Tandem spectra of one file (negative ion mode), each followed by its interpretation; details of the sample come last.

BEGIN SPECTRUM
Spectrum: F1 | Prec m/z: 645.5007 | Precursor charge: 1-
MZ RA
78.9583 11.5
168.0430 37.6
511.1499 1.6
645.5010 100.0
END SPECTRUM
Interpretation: Ion C35H70N2O6P-, likely [M-H]- of C35H71N2O6P; structure open. Confidence 0.88. It comes off at 7.0 min. Collision energy 25.
Possible structures for C35H71N2O6P [M-H]- (probability): CCCC(C)(C)CC(C)(C)CCC=CC(O)C(COP(=O)(O)OCCN(C)C)NC(=O)CCCC(C)(C)CC(C)(C)CCC 24%; none of these 76%
Assigned peaks: 168.0430 = C4H11NO4P-; 645.5010 = C35H70N2O6P- precursor

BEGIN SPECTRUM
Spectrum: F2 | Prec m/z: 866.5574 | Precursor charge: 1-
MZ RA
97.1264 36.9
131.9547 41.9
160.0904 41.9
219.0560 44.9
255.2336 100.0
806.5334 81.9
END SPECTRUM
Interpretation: Ion formula C47H81NO11P-; adduct and structure open. This scan alone may not settle the call. It comes off at 7.0 min. Collision energy 25.

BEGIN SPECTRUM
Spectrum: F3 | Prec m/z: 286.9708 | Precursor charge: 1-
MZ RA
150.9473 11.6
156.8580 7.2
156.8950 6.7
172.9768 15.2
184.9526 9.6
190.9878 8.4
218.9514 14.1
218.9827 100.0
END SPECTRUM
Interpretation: Reads as inorganic or metal-containing ion. Confidence 0.80. It comes off at 7.0 min. Collision energy 25.

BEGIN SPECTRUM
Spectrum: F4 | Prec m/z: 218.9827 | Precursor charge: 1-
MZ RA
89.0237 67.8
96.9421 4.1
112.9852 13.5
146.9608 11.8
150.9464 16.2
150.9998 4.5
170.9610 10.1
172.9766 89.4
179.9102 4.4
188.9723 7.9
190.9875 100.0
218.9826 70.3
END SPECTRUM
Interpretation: Reads as inorganic or metal-containing ion. Confidence 0.80. It comes off at 6.9 min. Collision energy 25.

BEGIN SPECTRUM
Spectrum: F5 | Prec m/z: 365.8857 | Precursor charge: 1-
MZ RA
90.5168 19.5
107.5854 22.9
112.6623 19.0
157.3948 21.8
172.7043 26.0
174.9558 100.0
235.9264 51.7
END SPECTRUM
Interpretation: Reads as inorganic or metal-containing ion. This scan alone may not settle the call. Confidence 0.78. It comes off at 7.0 min. Collision energy 25.

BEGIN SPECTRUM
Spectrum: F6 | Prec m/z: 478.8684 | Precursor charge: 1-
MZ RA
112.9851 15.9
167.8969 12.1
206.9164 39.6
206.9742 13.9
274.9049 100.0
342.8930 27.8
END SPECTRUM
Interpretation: Reads as inorganic or metal-containing ion. Confidence 0.80. It comes off at 6.9 min. Collision energy 25.

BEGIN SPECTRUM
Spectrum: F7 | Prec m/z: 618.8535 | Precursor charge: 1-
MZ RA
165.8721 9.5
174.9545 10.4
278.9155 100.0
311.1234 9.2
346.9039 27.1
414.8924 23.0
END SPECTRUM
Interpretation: Reads as inorganic or metal-containing ion. Confidence 0.80. It comes off at 7.0 min. Collision energy 25.

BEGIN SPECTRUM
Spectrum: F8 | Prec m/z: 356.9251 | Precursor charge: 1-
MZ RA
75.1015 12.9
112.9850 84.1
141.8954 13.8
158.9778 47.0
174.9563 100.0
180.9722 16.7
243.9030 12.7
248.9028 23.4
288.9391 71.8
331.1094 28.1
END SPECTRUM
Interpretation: Reads as inorganic or metal-containing ion. Confidence 0.80. The spectrum may be mixed. It comes off at 7.0 min. Collision energy 25.

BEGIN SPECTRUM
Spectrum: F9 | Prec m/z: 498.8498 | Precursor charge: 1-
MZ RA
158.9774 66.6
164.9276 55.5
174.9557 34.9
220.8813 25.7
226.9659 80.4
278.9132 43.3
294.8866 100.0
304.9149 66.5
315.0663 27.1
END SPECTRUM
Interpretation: Reads as inorganic or metal-containing ion. Confidence 0.80. It comes off at 7.0 min. Collision energy 25.

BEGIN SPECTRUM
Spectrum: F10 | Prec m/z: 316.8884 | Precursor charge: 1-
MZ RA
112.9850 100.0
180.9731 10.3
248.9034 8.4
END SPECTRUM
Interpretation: Reads as inorganic or metal-containing ion. Confidence 0.80. The spectrum may be mixed. It comes off at 7.0 min. Collision energy 25.

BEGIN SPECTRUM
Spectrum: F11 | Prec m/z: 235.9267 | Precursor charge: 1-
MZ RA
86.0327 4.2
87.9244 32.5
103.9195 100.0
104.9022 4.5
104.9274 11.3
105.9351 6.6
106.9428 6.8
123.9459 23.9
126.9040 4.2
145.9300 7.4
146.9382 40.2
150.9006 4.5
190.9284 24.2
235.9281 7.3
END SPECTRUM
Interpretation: Reads as inorganic or metal-containing ion. Confidence 0.80. It comes off at 6.9 min. Collision energy 25.

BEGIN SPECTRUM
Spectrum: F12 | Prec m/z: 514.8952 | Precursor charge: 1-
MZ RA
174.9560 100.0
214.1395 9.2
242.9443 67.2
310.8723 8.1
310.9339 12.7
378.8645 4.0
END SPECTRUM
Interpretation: Reads as inorganic or metal-containing ion. Confidence 0.80. It comes off at 7.0 min. Collision energy 25.

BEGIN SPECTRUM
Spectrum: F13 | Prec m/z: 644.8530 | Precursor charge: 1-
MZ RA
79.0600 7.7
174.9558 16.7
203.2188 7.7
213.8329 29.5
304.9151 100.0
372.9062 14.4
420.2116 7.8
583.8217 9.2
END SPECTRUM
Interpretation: Reads as inorganic or metal-containing ion. This scan alone may not settle the call. Confidence 0.78. It comes off at 6.9 min. Collision energy 25.

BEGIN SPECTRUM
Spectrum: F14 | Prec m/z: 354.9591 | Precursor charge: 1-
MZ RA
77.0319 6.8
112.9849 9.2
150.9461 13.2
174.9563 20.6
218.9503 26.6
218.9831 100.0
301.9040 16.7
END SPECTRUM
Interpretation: Reads as inorganic or metal-containing ion. Confidence 0.80. It comes off at 7.0 min. Collision energy 25.

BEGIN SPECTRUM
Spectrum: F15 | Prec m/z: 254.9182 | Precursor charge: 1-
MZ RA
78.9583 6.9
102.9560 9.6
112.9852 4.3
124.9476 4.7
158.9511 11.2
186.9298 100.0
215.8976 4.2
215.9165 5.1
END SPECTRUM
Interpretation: Reads as inorganic or metal-containing ion. Confidence 0.80. The spectrum may be mixed. It comes off at 7.0 min. Collision energy 25.

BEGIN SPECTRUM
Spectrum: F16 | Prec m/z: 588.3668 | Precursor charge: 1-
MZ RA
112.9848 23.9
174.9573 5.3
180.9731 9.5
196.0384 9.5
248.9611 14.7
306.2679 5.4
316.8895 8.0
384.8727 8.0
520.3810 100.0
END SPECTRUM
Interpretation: Tentative composition C28H56NNaO8P-. This ion alone may not settle the call. It comes off at 6.9 min. Collision energy 25.

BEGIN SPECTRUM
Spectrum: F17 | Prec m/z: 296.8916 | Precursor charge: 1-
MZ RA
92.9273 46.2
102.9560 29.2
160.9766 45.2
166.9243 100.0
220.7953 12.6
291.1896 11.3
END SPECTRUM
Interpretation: Reads as inorganic or metal-containing ion. Confidence 0.80. It comes off at 7.0 min. Collision energy 25.

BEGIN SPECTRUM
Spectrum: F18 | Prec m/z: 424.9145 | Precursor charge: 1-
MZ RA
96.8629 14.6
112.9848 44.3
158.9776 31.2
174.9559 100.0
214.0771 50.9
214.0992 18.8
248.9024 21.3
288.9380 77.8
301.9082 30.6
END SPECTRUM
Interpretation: Reads as inorganic or metal-containing ion. This scan alone may not settle the call. Confidence 0.75. It comes off at 7.0 min. Collision energy 25.

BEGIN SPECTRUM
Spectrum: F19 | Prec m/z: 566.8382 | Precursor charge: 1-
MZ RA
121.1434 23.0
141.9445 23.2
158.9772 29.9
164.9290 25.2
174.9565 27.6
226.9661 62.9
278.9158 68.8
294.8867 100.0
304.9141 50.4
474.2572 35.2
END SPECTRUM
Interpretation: Reads as inorganic or metal-containing ion. Confidence 0.80. It comes off at 7.0 min. Collision energy 25.

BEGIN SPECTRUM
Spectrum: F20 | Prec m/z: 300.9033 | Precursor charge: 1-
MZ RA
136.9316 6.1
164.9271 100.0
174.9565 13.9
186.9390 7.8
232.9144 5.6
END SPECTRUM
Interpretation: Reads as inorganic or metal-containing ion. Confidence 0.80. It comes off at 7.0 min. Collision energy 25.

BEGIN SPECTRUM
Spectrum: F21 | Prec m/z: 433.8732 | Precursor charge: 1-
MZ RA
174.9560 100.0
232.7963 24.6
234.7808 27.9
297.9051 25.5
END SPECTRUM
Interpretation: Reads as inorganic or metal-containing ion. Confidence 0.65. It comes off at 6.9 min. Collision energy 25.

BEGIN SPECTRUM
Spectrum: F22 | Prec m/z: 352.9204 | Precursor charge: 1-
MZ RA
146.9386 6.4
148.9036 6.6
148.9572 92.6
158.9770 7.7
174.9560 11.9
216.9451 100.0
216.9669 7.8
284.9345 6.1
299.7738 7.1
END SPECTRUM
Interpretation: Reads as inorganic or metal-containing ion. Confidence 0.80. It comes off at 7.0 min. Collision energy 25.

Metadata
Sample origin: Homo sapiens
Mass spectrometer: ABI Sciex 6600 TripleTOF
Genotype: wild type
Strain: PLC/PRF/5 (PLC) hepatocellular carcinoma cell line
Material: Cultured cells
Run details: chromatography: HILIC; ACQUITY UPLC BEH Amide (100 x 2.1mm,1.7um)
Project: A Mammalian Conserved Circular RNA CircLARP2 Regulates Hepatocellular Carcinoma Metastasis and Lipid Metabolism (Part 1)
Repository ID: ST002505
